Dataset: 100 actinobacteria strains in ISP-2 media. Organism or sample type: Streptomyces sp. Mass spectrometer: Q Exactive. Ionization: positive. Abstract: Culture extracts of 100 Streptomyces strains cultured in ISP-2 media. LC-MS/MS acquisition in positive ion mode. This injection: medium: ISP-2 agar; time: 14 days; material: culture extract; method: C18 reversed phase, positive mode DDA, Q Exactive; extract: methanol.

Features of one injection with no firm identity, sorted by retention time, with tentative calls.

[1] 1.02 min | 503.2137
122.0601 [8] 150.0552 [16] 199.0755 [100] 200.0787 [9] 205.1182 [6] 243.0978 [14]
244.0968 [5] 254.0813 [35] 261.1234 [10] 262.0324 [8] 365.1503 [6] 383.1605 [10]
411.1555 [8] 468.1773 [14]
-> Losses from the precursor: H2O + NH3 to 468.1773. Candidate ion formulas, none certain: C24H31N4O8+ (score 0.09, explains 100%).

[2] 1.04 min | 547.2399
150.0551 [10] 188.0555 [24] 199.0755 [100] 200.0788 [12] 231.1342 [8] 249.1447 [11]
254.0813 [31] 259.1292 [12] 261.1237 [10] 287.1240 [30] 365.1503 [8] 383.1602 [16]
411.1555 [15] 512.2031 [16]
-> Losses from the precursor: H2O + NH3 to 512.2031.

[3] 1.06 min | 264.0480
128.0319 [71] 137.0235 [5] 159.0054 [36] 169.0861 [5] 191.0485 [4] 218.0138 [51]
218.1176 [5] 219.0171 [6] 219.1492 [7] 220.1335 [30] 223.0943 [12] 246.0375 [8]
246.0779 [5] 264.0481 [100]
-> C10H11NNaO6+; most likely C10H11NO6 as [M+Na]+. No structure assigned.
Assigned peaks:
- 128.0319: C3H7NNaO3+
- 137.0235: C7H5O3+
- 159.0054: C7H4NaO3+
- 246.0375: C10H9NNaO5+ (loss of H2O)
- 264.0481: C10H11NNaO6+ precursor
Chance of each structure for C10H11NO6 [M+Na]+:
- N-(2,3-Dihydroxybenzoyl)-serine, O=C(NC(CO)C(=O)O)c1cccc(O)c1O 46%
- not listed 54%

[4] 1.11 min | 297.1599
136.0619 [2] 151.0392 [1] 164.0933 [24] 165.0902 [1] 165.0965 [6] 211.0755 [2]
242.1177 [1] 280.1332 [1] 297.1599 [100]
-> Best ion formula, uncertain: C18H21N2O2+.

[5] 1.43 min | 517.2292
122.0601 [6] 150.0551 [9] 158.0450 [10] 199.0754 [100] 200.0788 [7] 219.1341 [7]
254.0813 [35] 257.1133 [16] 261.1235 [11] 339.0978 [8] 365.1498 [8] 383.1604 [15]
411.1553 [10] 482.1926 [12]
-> Best ion formula, uncertain: C25H33N4O8+.
Assigned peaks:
- 122.0601: C7H8NO+
- 150.0551: C8H8NO2+
- 158.0450: C6H8NO4+
- 199.0754: C13H11O2+
- 219.1341: C9H19N2O4+
- 254.0813: C15H12NO3+
- 257.1133: C11H17N2O5+
- 261.1235: C14H17N2O3+
- 339.0978: C18H15N2O5+
- 365.1498: C21H21N2O4+
- 383.1604: C21H23N2O5+
- 411.1553: C22H23N2O6+
- 482.1926: C25H28N3O7+ (loss of H2O + NH3)

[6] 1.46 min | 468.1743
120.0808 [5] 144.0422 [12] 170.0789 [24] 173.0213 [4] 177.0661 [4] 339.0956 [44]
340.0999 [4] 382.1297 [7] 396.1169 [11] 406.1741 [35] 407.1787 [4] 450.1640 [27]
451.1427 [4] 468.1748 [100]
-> Best ion formula, uncertain: C22H25F3N3O5+.
Assigned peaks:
- 120.0808: C8H10N+
- 170.0789: C6H11F3NO+
- 173.0213: C8H4F3O+
- 177.0661: C9H9N2O2+
- 396.1169: C18H17F3N3O4+ (loss of C4H8O)
- 406.1741: C21H23F3N3O2+ (loss of CH2O3)
- 450.1640: C22H23F3N3O4+ (loss of H2O)
- 468.1748: C22H25F3N3O5+ precursor

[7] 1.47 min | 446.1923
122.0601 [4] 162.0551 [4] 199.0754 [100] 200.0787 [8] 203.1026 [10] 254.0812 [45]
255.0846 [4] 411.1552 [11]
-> Losses from the precursor: H2O + NH3 to 411.1552. Candidate ion formulas, none certain: C22H28N3O7+ (score 0.79, explains 97%). If right, neutral C22H27N3O7, [M+H]+. Under C22H28N3O7+: fragments: 411.1552 C22H23N2O6+, 254.0812 C15H12NO3+, 203.1026 C8H15N2O4+, 199.0754 C13H11O2+, 162.0551 C9H8NO2+, 122.0601 C7H8NO+.

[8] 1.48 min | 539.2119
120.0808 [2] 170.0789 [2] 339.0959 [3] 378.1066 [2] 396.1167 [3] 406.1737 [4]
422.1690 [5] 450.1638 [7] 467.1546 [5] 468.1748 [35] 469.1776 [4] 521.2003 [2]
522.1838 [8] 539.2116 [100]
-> Best ion formula, uncertain: C25H32N4NaO8+. Another ion of the same compound would help confirm this.
Assigned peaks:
- 120.0808: C8H10N+
- 170.0789: C6H13NNaO3+
- 339.0959: C16H16N2NaO5+
- 378.1066: C18H17N3NaO5+
- 396.1167: C18H19N3NaO6+
- 406.1737: C21H25N3NaO4+
- 422.1690: C21H25N3NaO5+
- 450.1638: C22H25N3NaO6+ (loss of C3H7NO2)
- 521.2003: C25H30N4NaO7+ (loss of H2O)
- 522.1838: C25H29N3NaO8+ (loss of NH3)
- 539.2116: C25H32N4NaO8+ precursor

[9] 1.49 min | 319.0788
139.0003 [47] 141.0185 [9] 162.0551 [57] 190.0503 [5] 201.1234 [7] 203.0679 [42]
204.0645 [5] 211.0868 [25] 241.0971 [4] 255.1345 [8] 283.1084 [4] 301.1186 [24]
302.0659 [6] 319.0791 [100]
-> Composition C14H16NaO7+; not identified further. Another ion of the same compound would help confirm this.

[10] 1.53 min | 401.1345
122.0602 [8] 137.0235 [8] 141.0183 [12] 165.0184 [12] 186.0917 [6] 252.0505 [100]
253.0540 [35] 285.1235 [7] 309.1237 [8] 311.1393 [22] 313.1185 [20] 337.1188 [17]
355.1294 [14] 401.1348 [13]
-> C20H21N2O7+; most likely C20H20N2O7 as [M+H]+. No structure assigned.
Assigned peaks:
- 122.0602: C7H8NO+
- 137.0235: C7H5O3+
- 141.0183: C6H5O4+
- 165.0184: C8H5O4+
- 186.0917: C12H12NO+
- 252.0505: C11H10NO6+
- 285.1235: C16H17N2O3+
- 309.1237: C18H17N2O3+ (loss of C2H4O4)
- 311.1393: C18H19N2O3+ (loss of C2H2O4)
- 313.1185: C17H17N2O4+ (loss of C3H4O3)
- 337.1188: C19H17N2O4+ (loss of CH2O2 + H2O)
- 355.1294: C19H19N2O5+ (loss of CH2O2)
- 401.1348: C20H21N2O7+ precursor

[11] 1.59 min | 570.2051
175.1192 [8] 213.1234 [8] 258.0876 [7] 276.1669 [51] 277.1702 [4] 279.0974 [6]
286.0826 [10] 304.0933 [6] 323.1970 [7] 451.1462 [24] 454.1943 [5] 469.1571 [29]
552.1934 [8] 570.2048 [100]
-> Losses from the precursor: H2O to 552.1934.

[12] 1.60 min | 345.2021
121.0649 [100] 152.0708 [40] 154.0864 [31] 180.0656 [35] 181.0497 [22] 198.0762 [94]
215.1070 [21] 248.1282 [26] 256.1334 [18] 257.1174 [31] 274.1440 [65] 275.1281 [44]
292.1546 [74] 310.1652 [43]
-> C16H29N2O6+; most likely C16H25NO6 as [M+NH4]+. No structure assigned.
Assigned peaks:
- 121.0649: C8H9O+
- 152.0708: C8H10NO2+
- 154.0864: C8H12NO2+
- 180.0656: C9H10NO3+
- 181.0497: C9H9O4+
- 198.0762: C9H12NO4+
- 215.1070: C14H15O2+
- 248.1282: C14H18NO3+ (loss of C2H11NO3)
- 256.1334: C16H18NO2+ (loss of H11NO4)
- 274.1440: C16H20NO3+ (loss of H9NO3)
- 292.1546: C16H22NO4+ (loss of 2 H2O + NH3)
- 310.1652: C16H24NO5+ (loss of H2O + NH3)

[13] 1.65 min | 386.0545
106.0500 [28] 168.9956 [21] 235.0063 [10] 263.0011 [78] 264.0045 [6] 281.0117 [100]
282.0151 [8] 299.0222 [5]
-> Candidate ion formulas, none certain: C15H16NO9S+ (score 0.61, explains 86%). If right, neutral C15H15NO9S, [M+H]+. Under C15H16NO9S+: assigned ions: 299.0222 C12H11O7S+, 281.0117 C12H9O6S+, 263.0011 C12H7O5S+, 235.0063 C11H7O4S+, 168.9956 C7H5O3S+, 106.0500 C3H8NO3+.

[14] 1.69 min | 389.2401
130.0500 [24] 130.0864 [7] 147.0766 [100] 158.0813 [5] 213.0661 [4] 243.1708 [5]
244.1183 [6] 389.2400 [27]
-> C17H33N4O6+; most likely C17H32N4O6 as [M+H]+. No structure assigned.
Assigned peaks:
- 130.0500: C5H8NO3+
- 130.0864: C6H12NO2+
- 147.0766: C5H11N2O3+
- 158.0813: C7H12NO3+
- 213.0661: C12H9N2O2+
- 243.1708: C12H23N2O3+
- 244.1183: C11H18NO5+
- 389.2400: C17H33N4O6+ precursor

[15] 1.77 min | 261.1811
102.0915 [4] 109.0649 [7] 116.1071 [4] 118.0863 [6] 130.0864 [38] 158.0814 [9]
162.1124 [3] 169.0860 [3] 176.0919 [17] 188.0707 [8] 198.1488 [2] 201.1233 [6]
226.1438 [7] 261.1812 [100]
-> C12H25N2O4+; most likely C12H24N2O4 as [M+H]+. No structure assigned. Class: Carboxylic acids and derivatives.
Assigned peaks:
- 102.0915: C5H12NO+
- 109.0649: C7H9O+
- 116.1071: C6H14NO+
- 118.0863: C5H12NO2+
- 130.0864: C6H12NO2+
- 158.0814: C7H12NO3+
- 162.1124: C7H16NO3+ (loss of C5H9NO)
- 169.0860: C9H13O3+ (loss of C3H12N2O)
- 176.0919: C7H14NO4+ (loss of C5H11N)
- 198.1488: C11H20NO2+ (loss of CH5NO2)
- 201.1233: C9H17N2O3+ (loss of C3H8O)
- 226.1438: C12H20NO3+ (loss of H2O + NH3)
- 261.1812: C12H25N2O4+ precursor

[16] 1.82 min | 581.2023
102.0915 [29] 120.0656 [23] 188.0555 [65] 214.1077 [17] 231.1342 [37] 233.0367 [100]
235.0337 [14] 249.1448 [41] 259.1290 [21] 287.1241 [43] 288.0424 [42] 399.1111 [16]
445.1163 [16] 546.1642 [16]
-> Losses from the precursor: H2O + NH3 to 546.1642. Fragments with one fitting formula: 120.0656 C4H10NO3+, 102.0915 C5H12NO+.

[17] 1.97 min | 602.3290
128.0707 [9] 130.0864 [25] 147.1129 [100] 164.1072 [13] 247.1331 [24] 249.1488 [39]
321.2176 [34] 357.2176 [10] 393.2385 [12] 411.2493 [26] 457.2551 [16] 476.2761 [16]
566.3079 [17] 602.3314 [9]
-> Losses from the precursor: 2 H2O to 566.3079. Fragments with one fitting formula: 147.1129 C6H15N2O2+, 130.0864 C6H12NO2+. Candidate ion formulas, none certain: C28H48N3O11+ (score 0.25, explains 96%); C29H44N7O7+ (score 0.08, explains 100%).

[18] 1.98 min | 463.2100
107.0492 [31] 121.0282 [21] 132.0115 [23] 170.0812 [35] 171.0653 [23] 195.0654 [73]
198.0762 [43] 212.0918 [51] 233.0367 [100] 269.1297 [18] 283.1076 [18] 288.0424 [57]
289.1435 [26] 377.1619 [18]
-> Unassigned.

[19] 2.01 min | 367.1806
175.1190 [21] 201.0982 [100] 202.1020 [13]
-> Best ion formula, uncertain: C16H24N5O5+. What was isolated is the M+1 isotope of that ion.

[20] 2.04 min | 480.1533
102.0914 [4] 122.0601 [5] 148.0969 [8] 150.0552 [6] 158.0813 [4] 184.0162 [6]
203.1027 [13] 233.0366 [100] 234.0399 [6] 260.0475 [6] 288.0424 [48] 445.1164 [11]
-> Losses from the precursor: H2O + NH3 to 445.1164. Fragments with one fitting formula: 148.0969 C6H14NO3+.

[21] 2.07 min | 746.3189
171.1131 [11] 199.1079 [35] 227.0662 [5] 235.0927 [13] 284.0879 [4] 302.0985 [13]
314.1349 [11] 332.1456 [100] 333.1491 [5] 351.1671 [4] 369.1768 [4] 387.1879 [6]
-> Candidate ion formulas, none certain: C29H52N3O19+ (score 0.15, explains 98%).

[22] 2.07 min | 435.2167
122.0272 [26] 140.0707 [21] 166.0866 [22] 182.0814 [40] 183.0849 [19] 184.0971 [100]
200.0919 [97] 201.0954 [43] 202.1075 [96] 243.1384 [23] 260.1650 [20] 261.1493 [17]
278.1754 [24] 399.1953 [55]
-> Losses from the precursor: 2 H2O to 399.1953. Candidate ion formulas, none certain: C19H35N2O7S+ (score 0.24, explains 97%).

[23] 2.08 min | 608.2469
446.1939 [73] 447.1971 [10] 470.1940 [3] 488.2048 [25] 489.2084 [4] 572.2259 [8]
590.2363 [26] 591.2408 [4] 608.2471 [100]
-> Losses from the precursor: H2O to 590.2363, 2 H2O to 572.2259, C6H10O5 to 446.1939. Candidate ion formulas, none certain: C28H38N3O12+ (score 0.11, explains 97%).

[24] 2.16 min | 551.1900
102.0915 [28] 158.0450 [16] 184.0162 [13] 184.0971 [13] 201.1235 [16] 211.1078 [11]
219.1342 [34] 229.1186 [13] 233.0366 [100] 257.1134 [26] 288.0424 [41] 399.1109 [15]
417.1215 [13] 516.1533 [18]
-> Losses from the precursor: H2O + NH3 to 516.1533. Fragments with one fitting formula: 102.0915 C5H12NO+. Candidate ion formulas, none certain: C22H35N2O12S+ (score 0.43, explains 100%).

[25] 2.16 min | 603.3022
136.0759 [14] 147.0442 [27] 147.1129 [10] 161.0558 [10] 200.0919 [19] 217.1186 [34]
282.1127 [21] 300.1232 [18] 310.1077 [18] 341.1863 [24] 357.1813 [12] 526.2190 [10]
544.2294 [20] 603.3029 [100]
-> Losses from the precursor: C3H9N to 544.2294. Fragments with one fitting formula: 147.1129 C6H15N2O2+, 136.0759 C8H10NO+. Candidate ion formulas, none certain: C30H43N4O9+ (score 0.20, explains 100%).

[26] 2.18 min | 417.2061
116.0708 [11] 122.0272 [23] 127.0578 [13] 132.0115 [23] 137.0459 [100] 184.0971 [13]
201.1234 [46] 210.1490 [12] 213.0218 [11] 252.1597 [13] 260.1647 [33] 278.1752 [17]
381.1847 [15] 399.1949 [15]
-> Losses from the precursor: H2O to 399.1949, 2 H2O to 381.1847. Fragments with one fitting formula: 116.0708 C5H10NO2+.

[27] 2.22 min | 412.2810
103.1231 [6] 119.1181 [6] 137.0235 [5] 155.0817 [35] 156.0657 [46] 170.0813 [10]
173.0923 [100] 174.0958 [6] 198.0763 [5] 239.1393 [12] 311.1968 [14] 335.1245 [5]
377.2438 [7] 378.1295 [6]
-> Best ion formula, uncertain: C21H38N3O5+.
Assigned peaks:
- 103.1231: C5H15N2+
- 119.1181: C5H15N2O+
- 137.0235: C7H5O3+
- 155.0817: C7H11N2O2+
- 156.0657: C7H10NO3+
- 170.0813: C8H12NO3+
- 173.0923: C7H13N2O3+
- 198.0763: C9H12NO4+
- 239.1393: C12H19N2O3+
- 311.1968: C16H27N2O4+
- 377.2438: C21H33N2O4+ (loss of H2O + NH3)

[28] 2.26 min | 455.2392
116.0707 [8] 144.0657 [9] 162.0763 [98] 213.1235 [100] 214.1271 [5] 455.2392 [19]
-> Candidate ion formulas, none certain: C22H35N2O8+ (score 0.76, explains 89%). If right, neutral C22H34N2O8, [M+H]+. Under C22H35N2O8+: main product ions: 213.1235 C10H17N2O3+, 162.0763 C6H12NO4+, 144.0657 C6H10NO3+, 116.0707 C5H10NO2+.

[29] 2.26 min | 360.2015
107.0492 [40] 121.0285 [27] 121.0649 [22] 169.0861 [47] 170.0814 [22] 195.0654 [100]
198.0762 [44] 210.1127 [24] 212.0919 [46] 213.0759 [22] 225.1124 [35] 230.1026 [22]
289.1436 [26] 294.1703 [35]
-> Best ion formula, uncertain: C17H30NO7+.
Assigned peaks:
- 107.0492: C7H7O+
- 121.0285: C7H5O2+
- 121.0649: C8H9O+
- 169.0861: C9H13O3+
- 170.0814: C8H12NO3+
- 195.0654: C10H11O4+
- 198.0762: C9H12NO4+
- 210.1127: C11H16NO3+
- 212.0919: C10H14NO4+
- 213.0759: C10H13O5+
- 225.1124: C12H17O4+
- 230.1026: C10H16NO5+
- 289.1436: C17H21O4+ (loss of H9NO3)
- 294.1703: C16H24NO4+ (loss of CH6O3)
